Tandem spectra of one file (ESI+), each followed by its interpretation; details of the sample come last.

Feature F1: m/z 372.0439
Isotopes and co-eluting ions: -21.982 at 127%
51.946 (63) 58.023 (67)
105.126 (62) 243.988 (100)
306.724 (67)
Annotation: Likely inorganic or metal-containing ion. A better scan would help confirm this. (p = 0.77). RT = 10.0 min Collision energy 50.

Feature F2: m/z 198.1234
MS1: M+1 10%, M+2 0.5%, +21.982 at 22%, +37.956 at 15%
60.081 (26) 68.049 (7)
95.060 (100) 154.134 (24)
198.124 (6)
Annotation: Likely Hercynine, C[N+](C)(C)C(Cc1cnc[nH]1)C(=O)[O-] (C9H15N3O2, [M+H]+). Class: Carboxylic acids and derivatives. (p = 0.71). RT = 9.9 min Collision energy 50.
Assigned peaks: m/z 198.124 C9H16N3O2+ (precursor) | m/z 154.134 C8H16N3+ (loss of CO2) | m/z 95.060 C5H7N2+ | m/z 68.049 C4H6N+ | m/z 60.081 C3H10N+ protonated trimethylamine
Candidates for C9H15N3O2 [M+H]+, with the chance of each: Hercynine, C[N+](C)(C)C(Cc1cnc[nH]1)C(=O)[O-] 0.71 | none of these 0.29

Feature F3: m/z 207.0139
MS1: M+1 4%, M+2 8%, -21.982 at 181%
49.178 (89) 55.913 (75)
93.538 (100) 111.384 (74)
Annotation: Ion formula probably C5H9KN2NaO3+. This ion alone may not settle the call. Some main peaks are unassigned, so the spectrum may be mixed. RT = 9.9 min Collision energy 50.

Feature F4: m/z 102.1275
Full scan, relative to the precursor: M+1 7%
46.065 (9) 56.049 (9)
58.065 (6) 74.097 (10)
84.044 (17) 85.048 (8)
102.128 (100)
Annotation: Composition C6H16N+; not identified further. RT = 10.0 min Collision energy 50.

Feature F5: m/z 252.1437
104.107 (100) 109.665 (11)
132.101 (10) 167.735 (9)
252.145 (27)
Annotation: Ion formula probably C10H22NO6+. A better scan would help confirm this. (p = 0.77). RT = 10.0 min Collision energy 50.
Assigned peaks: m/z 252.145 C10H22NO6+ (precursor) | m/z 132.101 C6H14NO2+ | m/z 104.107 C5H14NO+

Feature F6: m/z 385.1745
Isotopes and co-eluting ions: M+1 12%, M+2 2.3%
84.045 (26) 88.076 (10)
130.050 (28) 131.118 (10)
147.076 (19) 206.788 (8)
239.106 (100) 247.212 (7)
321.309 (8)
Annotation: Formula candidates: C21H25N2O5+ (score 0.22, explains 79%). By mass alone: 147.076 C5H11N2O3+, 131.118 C6H15N2O+, 130.050 C5H8NO3+, 88.076 C4H10NO+, 84.045 C4H6NO+. RT = 10.0 min Collision energy 50.

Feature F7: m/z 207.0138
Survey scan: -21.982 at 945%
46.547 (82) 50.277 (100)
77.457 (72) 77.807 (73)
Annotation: Ion formula probably C5H9KN2NaO3+. This ion alone may not settle the call. Some main peaks are unassigned, so the spectrum may be mixed. RT = 10.0 min Collision energy 50.

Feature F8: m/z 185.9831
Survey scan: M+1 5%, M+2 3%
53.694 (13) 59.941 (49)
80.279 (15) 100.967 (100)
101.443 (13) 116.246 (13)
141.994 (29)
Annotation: Likely inorganic or metal-containing ion. A better scan would help confirm this. (p = 0.78). RT = 9.9 min Collision energy 50.

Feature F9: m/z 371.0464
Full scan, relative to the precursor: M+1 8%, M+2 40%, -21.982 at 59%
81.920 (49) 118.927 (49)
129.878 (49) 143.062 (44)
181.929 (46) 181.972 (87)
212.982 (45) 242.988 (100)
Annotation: Likely inorganic or metal-containing ion. (p = 0.65). RT = 10.0 min Collision energy 50.

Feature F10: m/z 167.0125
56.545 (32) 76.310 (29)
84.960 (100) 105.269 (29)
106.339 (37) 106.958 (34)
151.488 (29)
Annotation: Likely inorganic or metal-containing ion. A better scan would help confirm this. (p = 0.78) The spectrum may be mixed. RT = 10.0 min Collision energy 50.

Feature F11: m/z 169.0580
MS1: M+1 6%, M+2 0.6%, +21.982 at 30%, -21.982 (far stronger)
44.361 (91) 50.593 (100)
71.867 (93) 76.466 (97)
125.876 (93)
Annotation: Composition C5H10N2NaO3+; not identified further. This ion alone may not settle the call. Some main peaks are unassigned, so the spectrum may be mixed. RT = 10.0 min Collision energy 50.

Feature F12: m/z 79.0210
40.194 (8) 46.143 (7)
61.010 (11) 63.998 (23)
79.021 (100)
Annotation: [M+H]+ of C2H6OS: Dimethyl sulfoxide, C[S+](C)[O-]. (p = 0.90). RT = 10.0 min Collision energy 50.
Assigned peaks: m/z 79.021 C2H7OS+ (precursor) | m/z 61.010 C2H5S+ (loss of H2O)
Candidates for C2H6OS [M+H]+, with the chance of each: Dimethyl sulfoxide, C[S+](C)[O-] 0.90 | none of these 0.10

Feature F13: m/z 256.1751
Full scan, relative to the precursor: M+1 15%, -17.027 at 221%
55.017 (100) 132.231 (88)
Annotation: Ion formula probably C10H26NO6+. This ion alone may not settle the call. RT = 10.0 min Collision energy 50.

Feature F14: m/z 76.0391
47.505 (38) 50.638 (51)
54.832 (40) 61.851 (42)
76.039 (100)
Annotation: Ion formula probably C2H6NO2+. A better scan would help confirm this. Some main peaks are unassigned, so the spectrum may be mixed. RT = 10.0 min Collision energy 50.

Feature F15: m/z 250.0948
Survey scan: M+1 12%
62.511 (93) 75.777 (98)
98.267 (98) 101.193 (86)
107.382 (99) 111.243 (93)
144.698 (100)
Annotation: Composition C10H17KN3O2+; not identified further. This ion alone may not settle the call. Some main peaks are unassigned, so the spectrum may be mixed. RT = 9.9 min Collision energy 50.

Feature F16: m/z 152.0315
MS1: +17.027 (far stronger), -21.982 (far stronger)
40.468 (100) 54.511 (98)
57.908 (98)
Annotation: Ion formula probably C5H7NNaO3+. This ion alone may not settle the call. Some main peaks are unassigned, so the spectrum may be mixed. RT = 10.0 min Collision energy 50.

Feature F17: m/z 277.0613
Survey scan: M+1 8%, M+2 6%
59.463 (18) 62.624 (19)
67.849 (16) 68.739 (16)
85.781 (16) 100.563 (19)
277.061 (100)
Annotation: Composition C8H18KN2O4S+; not identified further. This ion alone may not settle the call. Some main peaks are unassigned, so the spectrum may be mixed. RT = 10.0 min Collision energy 50.

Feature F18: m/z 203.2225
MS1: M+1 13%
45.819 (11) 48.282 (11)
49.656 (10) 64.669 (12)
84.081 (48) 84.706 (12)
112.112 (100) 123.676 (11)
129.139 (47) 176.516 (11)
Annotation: [M+H]+ of C10H26N4: Spermine, NCCCNCCCCNCCCN. Some main peaks are unassigned, so the spectrum may be mixed. RT = 10.0 min Collision energy 50.

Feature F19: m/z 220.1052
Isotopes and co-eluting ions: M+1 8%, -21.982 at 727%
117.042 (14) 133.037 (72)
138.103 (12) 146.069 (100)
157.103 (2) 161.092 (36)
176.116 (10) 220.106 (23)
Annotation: [M+Na]+ of C9H15N3O2; best candidate, uncertain: Hercynine, C[N+](C)(C)C(Cc1cnc[nH]1)C(=O)[O-]. (p = 0.58). RT = 9.9 min Collision energy 50.
Assigned peaks: m/z 220.106 C9H15N3NaO2+ (precursor) | m/z 176.116 C8H15N3Na+ (loss of CO2) | m/z 146.069 C6H9N3Na+ (loss of C3H6O2) | m/z 138.103 C7H12N3+ (loss of C2H3NaO2) | m/z 133.037 C5H6N2NaO+ (loss of C4H9NO) | m/z 117.042 C5H6N2Na+
Candidates for C9H15N3O2 [M+Na]+, with the chance of each: Hercynine, C[N+](C)(C)C(Cc1cnc[nH]1)C(=O)[O-] 0.58 | none of these 0.42

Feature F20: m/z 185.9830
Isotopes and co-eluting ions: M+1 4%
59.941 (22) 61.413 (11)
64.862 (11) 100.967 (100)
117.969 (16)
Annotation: Likely inorganic or metal-containing ion. (p = 0.80). RT = 10.0 min Collision energy 50.

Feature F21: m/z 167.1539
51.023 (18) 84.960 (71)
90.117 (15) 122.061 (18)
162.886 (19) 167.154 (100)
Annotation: Ion formula probably C10H19N2+. Some main peaks are unassigned, so the spectrum may be mixed. The spectrum may be mixed. RT = 10.0 min Collision energy 50.

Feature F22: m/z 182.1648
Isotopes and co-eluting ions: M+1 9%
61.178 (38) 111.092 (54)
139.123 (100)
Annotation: Composition C10H20N3+; not identified further. (p = 1.00). RT = 10.0 min Collision energy 50.
Assigned peaks: m/z 139.123 C8H15N2+ (loss of C2H5N) | m/z 111.092 C6H11N2+ (loss of C4H9N)

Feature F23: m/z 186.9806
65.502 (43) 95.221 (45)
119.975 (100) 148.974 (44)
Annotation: Likely inorganic or metal-containing ion. A better scan would help confirm this. (p = 0.78) The spectrum may be mixed. RT = 10.0 min Collision energy 50.

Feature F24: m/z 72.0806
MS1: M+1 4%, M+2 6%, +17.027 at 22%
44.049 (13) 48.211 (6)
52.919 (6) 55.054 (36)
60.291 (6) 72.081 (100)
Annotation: Ion C4H10N+, likely [M+H]+ of C4H9N; structure open. (p = 0.83). RT = 10.0 min Collision energy 50.
Assigned peaks: m/z 72.081 C4H10N+ (precursor) | m/z 55.054 C4H7+ (loss of NH3) | m/z 44.049 C2H6N+ (loss of C2H4)
Candidates for C4H9N [M+H]+, with the chance of each: Pyrrolidine, C1CCNC1 0.18 | none of these 0.82

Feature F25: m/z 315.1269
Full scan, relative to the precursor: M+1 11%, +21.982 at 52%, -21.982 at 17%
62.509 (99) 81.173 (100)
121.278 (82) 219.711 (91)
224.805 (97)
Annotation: Composition C10H20N4NaO6+; not identified further. This ion alone may not settle the call. Some main peaks are unassigned, so the spectrum may be mixed. RT = 10.0 min Collision energy 50.

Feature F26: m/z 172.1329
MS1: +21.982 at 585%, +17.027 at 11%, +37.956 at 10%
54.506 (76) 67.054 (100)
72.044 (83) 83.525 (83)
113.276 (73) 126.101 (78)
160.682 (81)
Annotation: Ion C9H18NO2+, likely [M+H]+ of C9H17NO2; structure open. Some main peaks are unassigned, so the spectrum may be mixed. RT = 9.9 min Collision energy 50.

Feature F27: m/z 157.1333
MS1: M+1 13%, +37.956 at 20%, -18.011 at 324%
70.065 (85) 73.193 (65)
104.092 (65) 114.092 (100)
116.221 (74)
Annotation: Ion C8H17N2O+, likely [M+H]+ of C8H16N2O; structure open. Some main peaks are unassigned, so the spectrum may be mixed. RT = 9.9 min Collision energy 50.

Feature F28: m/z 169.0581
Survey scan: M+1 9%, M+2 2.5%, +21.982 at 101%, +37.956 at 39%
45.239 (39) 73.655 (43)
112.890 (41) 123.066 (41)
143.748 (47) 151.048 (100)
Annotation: Ion formula probably C5H10N2NaO3+. Some main peaks are unassigned, so the spectrum may be mixed. RT = 9.9 min Collision energy 50.

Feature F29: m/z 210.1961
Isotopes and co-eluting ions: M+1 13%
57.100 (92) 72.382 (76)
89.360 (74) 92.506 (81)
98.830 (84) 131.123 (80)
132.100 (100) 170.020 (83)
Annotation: Ion formula probably C12H24N3+. A better scan would help confirm this. Some main peaks are unassigned, so the spectrum may be mixed. RT = 9.9 min Collision energy 50.

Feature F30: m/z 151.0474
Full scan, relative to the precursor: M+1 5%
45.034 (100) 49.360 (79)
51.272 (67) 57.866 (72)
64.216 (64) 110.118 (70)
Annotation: Ion formula probably C5H8N2NaO2+. This ion alone may not settle the call. Some main peaks are unassigned, so the spectrum may be mixed. RT = 10.0 min Collision energy 50.

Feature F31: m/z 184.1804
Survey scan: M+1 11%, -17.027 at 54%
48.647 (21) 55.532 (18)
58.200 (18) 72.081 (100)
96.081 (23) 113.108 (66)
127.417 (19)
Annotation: Composition C10H22N3+; not identified further. (p = 1.00). RT = 9.9 min Collision energy 50.
Assigned peaks: m/z 113.108 C6H13N2+ (loss of C4H9N) | m/z 96.081 C6H10N+ (loss of C4H12N2) | m/z 72.081 C4H10N+

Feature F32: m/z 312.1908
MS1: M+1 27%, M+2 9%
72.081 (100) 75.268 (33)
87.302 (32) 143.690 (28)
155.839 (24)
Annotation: Ion formula probably C15H26N3O4+. A better scan would help confirm this. Some main peaks are unassigned, so the spectrum may be mixed. RT = 9.9 min Collision energy 50.

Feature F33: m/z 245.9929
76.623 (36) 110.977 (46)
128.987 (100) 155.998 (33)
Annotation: Likely inorganic or metal-containing ion. (p = 0.80). RT = 9.9 min Collision energy 50.

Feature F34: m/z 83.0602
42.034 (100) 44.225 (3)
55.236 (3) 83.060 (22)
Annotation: Composition C4H7N2+; not identified further. A better scan would help confirm this. (p = 0.98). RT = 10.0 min Collision energy 50.
Assigned peaks: m/z 83.060 C4H7N2+ (precursor) | m/z 42.034 C2H4N+ (loss of C2H3N)

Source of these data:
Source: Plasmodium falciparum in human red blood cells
Instrument: Thermo Orbitrap Exploris 240
Health: infected
Material: red blood cells
Time: 12 h
Strain: PfD7-GFP
Dose: 41 µM
Sample: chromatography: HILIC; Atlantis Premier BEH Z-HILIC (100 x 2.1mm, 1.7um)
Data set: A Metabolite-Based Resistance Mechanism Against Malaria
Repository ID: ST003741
